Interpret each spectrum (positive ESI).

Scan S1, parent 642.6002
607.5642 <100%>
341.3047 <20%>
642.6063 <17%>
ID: Ion formula probably C39H80NO5+. Elutes at 8.9 min.

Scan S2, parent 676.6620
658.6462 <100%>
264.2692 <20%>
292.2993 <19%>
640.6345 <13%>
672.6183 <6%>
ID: A weak lead: Cer 44:2;O2, C44H85NO3, [M+H]+. Confidence 0.57. Elutes at 8.9 min.

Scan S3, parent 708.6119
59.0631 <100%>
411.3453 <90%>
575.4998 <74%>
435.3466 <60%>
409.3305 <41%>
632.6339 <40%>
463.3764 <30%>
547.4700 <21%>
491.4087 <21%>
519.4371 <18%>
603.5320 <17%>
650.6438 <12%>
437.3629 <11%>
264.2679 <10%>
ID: The ion is C43H82NO6+. Likely class: Glycerolipids. Confidence 1.00. Elutes at 8.9 min.

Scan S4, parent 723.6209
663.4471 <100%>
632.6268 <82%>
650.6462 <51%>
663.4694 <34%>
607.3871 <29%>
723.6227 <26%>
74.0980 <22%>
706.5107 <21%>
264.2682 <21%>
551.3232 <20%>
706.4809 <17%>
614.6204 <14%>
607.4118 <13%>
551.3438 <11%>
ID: Ion formula probably C43H83N2O6+. This ion alone may not settle the call. Elutes at 8.9 min.

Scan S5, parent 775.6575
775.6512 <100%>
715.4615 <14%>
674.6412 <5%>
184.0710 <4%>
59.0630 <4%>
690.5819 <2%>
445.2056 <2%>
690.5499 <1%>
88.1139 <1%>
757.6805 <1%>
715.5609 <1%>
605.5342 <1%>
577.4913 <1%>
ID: Ion formula probably C47H87N2O6+. This ion alone may not settle the call. Elutes at 9.1 min.

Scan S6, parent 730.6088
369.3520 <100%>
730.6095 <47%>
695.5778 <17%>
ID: Fragments: 695.5778 C49H75O2+, 369.3520 C27H45+. Likely the lipid CE 22:6;O (C49H76O3, [M+NH4]+). Confidence 0.85. Elutes at 9.1 min.

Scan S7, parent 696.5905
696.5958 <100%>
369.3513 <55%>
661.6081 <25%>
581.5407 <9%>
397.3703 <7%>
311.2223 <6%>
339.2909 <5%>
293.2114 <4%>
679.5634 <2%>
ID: Peaks explained: 369.3513 C27H45+, 339.2909 C21H39O3+, 311.2223 C18H31O4+, 293.2114 C18H29O3+. Likely formula C45H74O4 ([M+NH4]+, ion C45H78NO4+). Likely class: Steroids and steroid derivatives. Confidence 0.82. Elutes at 9.3 min.

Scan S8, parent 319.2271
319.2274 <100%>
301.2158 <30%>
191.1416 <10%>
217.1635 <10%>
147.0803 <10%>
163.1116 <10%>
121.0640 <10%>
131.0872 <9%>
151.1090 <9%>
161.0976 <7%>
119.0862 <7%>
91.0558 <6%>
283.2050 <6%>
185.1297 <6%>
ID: The ion is C20H31O3+. Elutes at 9.4 min.

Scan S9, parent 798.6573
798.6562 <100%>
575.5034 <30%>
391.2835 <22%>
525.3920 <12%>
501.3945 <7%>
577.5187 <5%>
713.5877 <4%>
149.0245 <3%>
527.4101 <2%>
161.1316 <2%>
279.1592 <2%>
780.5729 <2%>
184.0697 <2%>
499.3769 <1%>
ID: Ion formula probably C50H88NO6+. This scan alone may not settle the call. Confidence 0.73. Elutes at 9.4 min.

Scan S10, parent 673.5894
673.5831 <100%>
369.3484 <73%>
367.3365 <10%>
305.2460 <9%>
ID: Tentative formulas, best first: C42H77N2O4+ 0.17. Elutes at 9.4 min.

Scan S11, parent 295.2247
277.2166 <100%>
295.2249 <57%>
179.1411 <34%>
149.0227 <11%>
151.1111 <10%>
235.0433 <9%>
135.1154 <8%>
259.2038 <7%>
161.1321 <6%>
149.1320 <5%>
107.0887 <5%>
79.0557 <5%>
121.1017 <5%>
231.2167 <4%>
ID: The ion is C18H31O3+. This scan alone may not settle the call. Confidence 0.94. Elutes at 9.5 min.

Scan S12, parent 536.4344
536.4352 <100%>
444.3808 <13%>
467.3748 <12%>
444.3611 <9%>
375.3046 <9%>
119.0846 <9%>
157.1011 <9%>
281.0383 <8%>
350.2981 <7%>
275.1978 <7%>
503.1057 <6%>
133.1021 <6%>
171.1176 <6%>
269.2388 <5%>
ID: By mass alone: 171.1176 C13H15+, 157.1011 C12H13+. Elutes at 9.5 min.

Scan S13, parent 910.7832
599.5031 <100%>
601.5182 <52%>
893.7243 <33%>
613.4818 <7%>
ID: Likely formula C58H100O6 ([M+NH4]+, ion C58H104NO6+). Confidence 0.78. Elutes at 9.6 min.

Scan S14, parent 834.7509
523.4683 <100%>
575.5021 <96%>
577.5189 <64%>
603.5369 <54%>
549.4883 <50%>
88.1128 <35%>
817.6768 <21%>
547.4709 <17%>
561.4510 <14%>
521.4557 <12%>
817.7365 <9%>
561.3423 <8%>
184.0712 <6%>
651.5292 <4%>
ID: Ion formula probably C52H100NO6+. Confidence 0.63. Elutes at 9.6 min.

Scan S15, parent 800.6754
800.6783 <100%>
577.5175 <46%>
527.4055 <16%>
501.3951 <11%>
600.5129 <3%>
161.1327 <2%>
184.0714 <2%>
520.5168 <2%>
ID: Fragment formulas: 577.5175 C37H69O4+, 501.3951 C32H53O4+, 161.1327 C12H17+. Ion formula probably C50H90NO6+. Elutes at 9.6 min.

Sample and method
Study design: Untargeted lipidomics compares hepatic lipid profiles of wild type and knockout mice fed a high fat diet for 10 weeks. Each sample pooled liver tissue from three mice of the same group.
Method: QTOF positive mode
Run type: pooled QC
Dataset: Metabolomics Workbench ST000683 - GNPS - Untargeted Lipidomics for hepatic lipid profile wild type versus knockout
Tags: Metabolomics Workbench, ST000683, MS analysis
